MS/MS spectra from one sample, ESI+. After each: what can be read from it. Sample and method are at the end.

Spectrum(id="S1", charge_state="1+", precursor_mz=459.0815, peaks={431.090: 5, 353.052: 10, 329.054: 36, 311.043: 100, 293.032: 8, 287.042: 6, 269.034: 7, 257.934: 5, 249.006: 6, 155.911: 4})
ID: Likely metal adduct ion. RT = 3.5 min

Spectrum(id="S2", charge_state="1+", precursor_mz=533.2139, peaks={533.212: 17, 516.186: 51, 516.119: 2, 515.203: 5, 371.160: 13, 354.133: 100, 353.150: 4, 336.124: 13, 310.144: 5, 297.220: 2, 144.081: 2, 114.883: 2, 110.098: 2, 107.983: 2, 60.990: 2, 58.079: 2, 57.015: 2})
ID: Tentative composition C26H33N2O10+. RT = 3.5 min.
Fragment ions: 310.144 C19H20NO3+; 336.124 C20H18NO4+ (loss of C6H15NO6); 354.133 C20H20NO5+ (loss of C6H13NO5); 371.160 C20H23N2O5+ (loss of C6H10O5); 515.203 C26H31N2O9+ (loss of H2O); 516.186 C26H30NO10+ (loss of NH3); 533.212 C26H33N2O10+ precursor

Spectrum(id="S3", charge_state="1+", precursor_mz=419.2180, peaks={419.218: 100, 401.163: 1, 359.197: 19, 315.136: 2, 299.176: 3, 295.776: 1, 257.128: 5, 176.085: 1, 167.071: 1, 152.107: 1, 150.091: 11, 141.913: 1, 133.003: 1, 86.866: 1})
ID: C22H31N2O6+; most likely C22H30N2O6 as [M+H]+. No structure assigned. RT = 3.5 min.
Fragment ions: 150.091 C9H12NO+; 152.107 C9H14NO+; 167.071 C9H11O3+; 257.128 C15H17N2O2+ (loss of C7H14O4); 299.176 C18H23N2O2+ (loss of C4H8O4); 315.136 C17H19N2O4+ (loss of C5H12O2); 359.197 C20H27N2O4+ (loss of C2H4O2); 419.218 C22H31N2O6+ precursor

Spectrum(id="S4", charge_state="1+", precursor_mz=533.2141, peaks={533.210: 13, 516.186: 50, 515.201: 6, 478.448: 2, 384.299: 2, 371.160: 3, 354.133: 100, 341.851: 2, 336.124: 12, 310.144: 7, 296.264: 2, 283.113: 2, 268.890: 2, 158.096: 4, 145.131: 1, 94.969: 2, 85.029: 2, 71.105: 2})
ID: Tentative composition C26H33N2O10+. RT = 3.5 min.
Fragment ions: 310.144 C19H20NO3+; 336.124 C20H18NO4+ (loss of C6H15NO6); 354.133 C20H20NO5+ (loss of C6H13NO5); 515.201 C26H31N2O9+ (loss of H2O); 516.186 C26H30NO10+ (loss of NH3); 533.210 C26H33N2O10+ precursor

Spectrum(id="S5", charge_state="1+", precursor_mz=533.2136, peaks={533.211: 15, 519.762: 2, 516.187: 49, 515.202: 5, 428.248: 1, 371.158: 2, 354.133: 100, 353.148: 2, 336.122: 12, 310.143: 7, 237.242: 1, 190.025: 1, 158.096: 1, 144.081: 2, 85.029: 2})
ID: Tentative composition C26H33N2O10+. RT = 3.5 min.
Fragment ions: 310.143 C19H20NO3+; 336.122 C20H18NO4+ (loss of C6H15NO6); 354.133 C20H20NO5+ (loss of C6H13NO5); 515.202 C26H31N2O9+ (loss of H2O); 516.187 C26H30NO10+ (loss of NH3); 533.211 C26H33N2O10+ precursor

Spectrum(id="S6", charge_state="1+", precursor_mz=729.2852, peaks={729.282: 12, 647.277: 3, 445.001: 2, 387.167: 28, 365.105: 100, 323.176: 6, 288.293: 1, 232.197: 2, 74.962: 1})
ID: Ranked ion formulas (unconfirmed): C29H50N2O17P+, score 0.15. RT = 3.5 min

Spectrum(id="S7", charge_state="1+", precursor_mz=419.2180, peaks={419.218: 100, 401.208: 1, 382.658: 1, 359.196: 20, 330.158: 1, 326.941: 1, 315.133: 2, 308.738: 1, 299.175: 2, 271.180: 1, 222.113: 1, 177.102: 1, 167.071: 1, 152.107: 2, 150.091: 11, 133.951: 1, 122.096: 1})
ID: C22H31N2O6+; most likely C22H30N2O6 as [M+H]+. No structure assigned. RT = 3.5 min.
Fragment ions: 150.091 C9H12NO+; 152.107 C9H14NO+; 177.102 C10H13N2O+; 222.113 C12H16NO3+ (loss of C10H15NO3); 299.175 C18H23N2O2+ (loss of C4H8O4); 315.133 C17H19N2O4+ (loss of C5H12O2); 359.196 C20H27N2O4+ (loss of C2H4O2); 419.218 C22H31N2O6+ precursor

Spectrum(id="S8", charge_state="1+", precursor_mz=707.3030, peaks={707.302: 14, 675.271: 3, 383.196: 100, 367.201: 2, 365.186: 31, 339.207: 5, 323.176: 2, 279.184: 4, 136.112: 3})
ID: Ranked ion formulas (unconfirmed): C34H47N2O14+, score 0.21. Losses from the precursor: C12H20O10 to 383.196. RT = 3.5 min

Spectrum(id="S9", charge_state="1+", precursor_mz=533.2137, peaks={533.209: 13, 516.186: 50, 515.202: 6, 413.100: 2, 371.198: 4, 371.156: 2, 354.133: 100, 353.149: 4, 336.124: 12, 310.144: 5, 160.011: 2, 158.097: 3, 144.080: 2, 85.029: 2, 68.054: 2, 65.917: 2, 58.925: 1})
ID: Tentative composition C26H33N2O10+. RT = 3.5 min.
Fragment ions: 310.144 C19H20NO3+; 336.124 C20H18NO4+ (loss of C6H15NO6); 354.133 C20H20NO5+ (loss of C6H13NO5); 515.202 C26H31N2O9+ (loss of H2O); 516.186 C26H30NO10+ (loss of NH3); 533.209 C26H33N2O10+ precursor

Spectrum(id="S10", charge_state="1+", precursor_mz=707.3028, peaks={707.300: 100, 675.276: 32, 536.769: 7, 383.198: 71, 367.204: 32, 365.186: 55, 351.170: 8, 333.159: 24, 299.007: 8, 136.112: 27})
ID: Ranked ion formulas (unconfirmed): C34H47N2O14+, score 0.15. Losses from the precursor: CH4O to 675.276, C12H20O10 to 383.198. Fragments with one fitting formula: 136.112 C9H14N+. RT = 3.6 min

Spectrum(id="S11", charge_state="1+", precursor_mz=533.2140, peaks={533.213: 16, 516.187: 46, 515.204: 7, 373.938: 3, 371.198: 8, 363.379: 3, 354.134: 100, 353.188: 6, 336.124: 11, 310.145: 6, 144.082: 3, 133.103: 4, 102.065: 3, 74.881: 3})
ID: Tentative composition C26H33N2O10+. RT = 3.6 min.
Fragment ions: 310.145 C19H20NO3+; 336.124 C20H18NO4+ (loss of C6H15NO6); 353.188 C21H25N2O3+ (loss of C5H8O7); 354.134 C20H20NO5+ (loss of C6H13NO5); 371.198 C21H27N2O4+ (loss of C5H6O6); 515.204 C26H31N2O9+ (loss of H2O); 516.187 C26H30NO10+ (loss of NH3); 533.213 C26H33N2O10+ precursor

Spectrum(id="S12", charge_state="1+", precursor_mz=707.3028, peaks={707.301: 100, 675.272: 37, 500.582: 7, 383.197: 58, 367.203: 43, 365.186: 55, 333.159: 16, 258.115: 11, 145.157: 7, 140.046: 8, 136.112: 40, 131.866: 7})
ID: Losses from the precursor: C12H20O10 to 383.197. Fragments with one fitting formula: 136.112 C9H14N+. RT = 3.6 min

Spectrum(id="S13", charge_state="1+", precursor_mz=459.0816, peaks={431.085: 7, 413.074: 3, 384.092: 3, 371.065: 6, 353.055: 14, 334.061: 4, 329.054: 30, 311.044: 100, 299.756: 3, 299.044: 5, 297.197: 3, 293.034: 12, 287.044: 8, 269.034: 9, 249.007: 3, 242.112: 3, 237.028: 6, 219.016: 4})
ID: Likely metal adduct ion. RT = 3.6 min

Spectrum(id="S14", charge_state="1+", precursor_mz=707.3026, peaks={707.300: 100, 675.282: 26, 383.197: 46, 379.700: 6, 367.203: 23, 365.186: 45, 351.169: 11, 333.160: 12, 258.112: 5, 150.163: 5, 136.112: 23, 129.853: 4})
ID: Losses from the precursor: C12H20O10 to 383.197. Fragments with one fitting formula: 136.112 C9H14N+. RT = 3.6 min

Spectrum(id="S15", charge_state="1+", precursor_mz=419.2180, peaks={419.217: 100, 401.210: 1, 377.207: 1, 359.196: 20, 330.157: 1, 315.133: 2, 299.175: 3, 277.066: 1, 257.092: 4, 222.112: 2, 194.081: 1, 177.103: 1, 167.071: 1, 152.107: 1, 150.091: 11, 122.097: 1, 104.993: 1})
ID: C22H31N2O6+; most likely C22H30N2O6 as [M+H]+. No structure assigned. RT = 3.6 min.
Fragment ions: 122.097 C8H12N+; 150.091 C9H12NO+; 152.107 C9H14NO+; 167.071 C9H11O3+; 222.112 C12H16NO3+ (loss of C10H15NO3); 257.092 C14H13N2O3+ (loss of C8H18O3); 299.175 C18H23N2O2+ (loss of C4H8O4); 315.133 C17H19N2O4+ (loss of C5H12O2); 359.196 C20H27N2O4+ (loss of C2H4O2); 419.217 C22H31N2O6+ precursor

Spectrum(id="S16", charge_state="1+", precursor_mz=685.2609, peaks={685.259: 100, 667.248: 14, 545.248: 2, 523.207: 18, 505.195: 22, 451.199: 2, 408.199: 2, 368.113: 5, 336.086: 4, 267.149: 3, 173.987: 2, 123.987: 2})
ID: Ranked ion formulas (unconfirmed): C32H40F3N2O11+, score 0.74; C34H41N2O13+, score 0.26. Top candidate: [M+H]+ of C32H39F3N2O11. Assuming C32H40F3N2O11+: main product ions: 667.248 C32H38F3N2O10+, 267.149 C17H19N2O+, 123.987 CH2NO6+. Losses from the precursor: C6H10O5 to 523.207. RT = 3.6 min

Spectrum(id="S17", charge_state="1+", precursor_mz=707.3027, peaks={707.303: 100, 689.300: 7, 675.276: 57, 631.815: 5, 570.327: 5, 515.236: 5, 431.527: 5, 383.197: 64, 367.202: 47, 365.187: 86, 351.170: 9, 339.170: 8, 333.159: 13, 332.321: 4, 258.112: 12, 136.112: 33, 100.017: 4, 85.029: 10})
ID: Ranked ion formulas (unconfirmed): C34H47N2O14+, score 0.11. Losses from the precursor: CH4O to 675.276, C12H20O10 to 383.197. Fragments with one fitting formula: 136.112 C9H14N+, 85.029 C4H5O2+. RT = 3.6 min

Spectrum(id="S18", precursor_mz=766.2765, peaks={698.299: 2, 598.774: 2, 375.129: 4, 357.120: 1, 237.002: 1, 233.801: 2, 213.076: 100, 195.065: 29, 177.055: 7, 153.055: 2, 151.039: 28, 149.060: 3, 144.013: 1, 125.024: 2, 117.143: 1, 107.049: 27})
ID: Tentative composition C32H48NO20+. RT = 3.7 min.
Fragment ions: 107.049 C7H7O+; 151.039 C8H7O3+; 177.055 C10H9O3+; 195.065 C10H11O4+; 213.076 C10H13O5+

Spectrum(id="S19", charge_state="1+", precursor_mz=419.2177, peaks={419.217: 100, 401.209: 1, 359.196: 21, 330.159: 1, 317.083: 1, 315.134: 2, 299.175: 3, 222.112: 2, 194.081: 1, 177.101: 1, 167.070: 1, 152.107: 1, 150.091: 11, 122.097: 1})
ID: C22H31N2O6+; most likely C22H30N2O6 as [M+H]+. No structure assigned. RT = 3.7 min.
Fragment ions: 122.097 C8H12N+; 150.091 C9H12NO+; 152.107 C9H14NO+; 222.112 C12H16NO3+ (loss of C10H15NO3); 299.175 C18H23N2O2+ (loss of C4H8O4); 315.134 C17H19N2O4+ (loss of C5H12O2); 359.196 C20H27N2O4+ (loss of C2H4O2); 419.217 C22H31N2O6+ precursor

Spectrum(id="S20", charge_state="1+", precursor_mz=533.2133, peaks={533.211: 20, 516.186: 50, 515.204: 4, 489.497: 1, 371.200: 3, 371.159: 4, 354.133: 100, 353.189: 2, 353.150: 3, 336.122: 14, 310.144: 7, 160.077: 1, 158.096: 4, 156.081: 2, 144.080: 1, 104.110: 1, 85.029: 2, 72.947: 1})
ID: Tentative composition C26H33N2O10+. RT = 3.7 min.
Fragment ions: 310.144 C19H20NO3+; 336.122 C20H18NO4+ (loss of C6H15NO6); 354.133 C20H20NO5+ (loss of C6H13NO5); 371.159 C20H23N2O5+ (loss of C6H10O5); 515.204 C26H31N2O9+ (loss of H2O); 516.186 C26H30NO10+ (loss of NH3); 533.211 C26H33N2O10+ precursor

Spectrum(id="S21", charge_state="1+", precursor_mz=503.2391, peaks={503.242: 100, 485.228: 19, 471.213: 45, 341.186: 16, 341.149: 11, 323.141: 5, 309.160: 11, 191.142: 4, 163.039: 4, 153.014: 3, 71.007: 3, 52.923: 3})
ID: C26H35N2O8+; most likely C26H34N2O8 as [M+H]+. No structure assigned. RT = 3.7 min.
Fragment ions: 153.014 C2H5N2O6+; 163.039 C9H7O3+; 309.160 C19H21N2O2+ (loss of C7H14O6); 323.141 C19H19N2O3+ (loss of C7H16O5); 341.149 C19H21N2O4+ (loss of C7H14O4); 341.186 C20H25N2O3+ (loss of C6H10O5); 471.213 C25H31N2O7+ (loss of CH4O); 485.228 C26H33N2O7+ (loss of H2O); 503.242 C26H35N2O8+ precursor

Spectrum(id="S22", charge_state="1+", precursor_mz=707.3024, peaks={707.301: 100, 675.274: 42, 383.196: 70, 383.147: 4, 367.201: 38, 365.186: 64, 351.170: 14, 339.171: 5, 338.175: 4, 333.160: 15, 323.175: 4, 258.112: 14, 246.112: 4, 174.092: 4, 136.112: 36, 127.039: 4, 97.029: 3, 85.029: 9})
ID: Ranked ion formulas (unconfirmed): C34H47N2O14+, score 0.11. Losses from the precursor: CH4O to 675.274, C12H20O10 to 383.196. Fragments with one fitting formula: 136.112 C9H14N+, 85.029 C4H5O2+. RT = 3.8 min

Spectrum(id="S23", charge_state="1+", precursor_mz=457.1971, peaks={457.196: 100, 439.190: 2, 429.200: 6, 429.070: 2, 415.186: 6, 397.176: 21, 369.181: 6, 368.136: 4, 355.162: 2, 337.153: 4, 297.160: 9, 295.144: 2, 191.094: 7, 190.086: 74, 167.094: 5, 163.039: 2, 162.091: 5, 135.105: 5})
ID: C24H29N2O7+; most likely C24H28N2O7 as [M+H]+. No structure assigned. RT = 3.8 min.
Fragment ions: 162.091 C10H12NO+; 190.086 C11H12NO2+; 297.160 C18H21N2O2+ (loss of C6H8O5); 337.153 C20H21N2O3+ (loss of C4H8O4); 369.181 C21H25N2O4+ (loss of C3H4O3); 397.176 C22H25N2O5+ (loss of C2H4O2); 415.186 C22H27N2O6+ (loss of C2H2O); 429.200 C23H29N2O6+ (loss of CO); 457.196 C24H29N2O7+ precursor

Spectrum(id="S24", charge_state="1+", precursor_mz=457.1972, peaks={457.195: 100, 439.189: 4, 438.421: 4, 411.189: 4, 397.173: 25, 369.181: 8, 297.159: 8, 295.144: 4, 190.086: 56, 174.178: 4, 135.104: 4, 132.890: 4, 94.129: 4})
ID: C24H29N2O7+; most likely C24H28N2O7 as [M+H]+. No structure assigned. RT = 3.8 min.
Fragment ions: 190.086 C11H12NO2+; 295.144 C18H19N2O2+ (loss of C6H10O5); 297.159 C18H21N2O2+ (loss of C6H8O5); 369.181 C21H25N2O4+ (loss of C3H4O3); 457.195 C24H29N2O7+ precursor

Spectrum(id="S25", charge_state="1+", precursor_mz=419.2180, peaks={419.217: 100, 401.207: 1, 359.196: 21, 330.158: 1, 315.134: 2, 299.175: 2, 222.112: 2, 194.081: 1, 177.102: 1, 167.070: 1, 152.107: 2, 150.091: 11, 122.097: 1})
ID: C22H31N2O6+; most likely C22H30N2O6 as [M+H]+. No structure assigned. RT = 3.8 min.
Fragment ions: 122.097 C8H12N+; 150.091 C9H12NO+; 152.107 C9H14NO+; 167.070 C9H11O3+; 222.112 C12H16NO3+ (loss of C10H15NO3); 299.175 C18H23N2O2+ (loss of C4H8O4); 315.134 C17H19N2O4+ (loss of C5H12O2); 359.196 C20H27N2O4+ (loss of C2H4O2); 419.217 C22H31N2O6+ precursor

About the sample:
Organism: Catharanthus
Acquired on: Orbitrap Fusion
Setting: botanical garden, adult live plants
Material: leaf
Study: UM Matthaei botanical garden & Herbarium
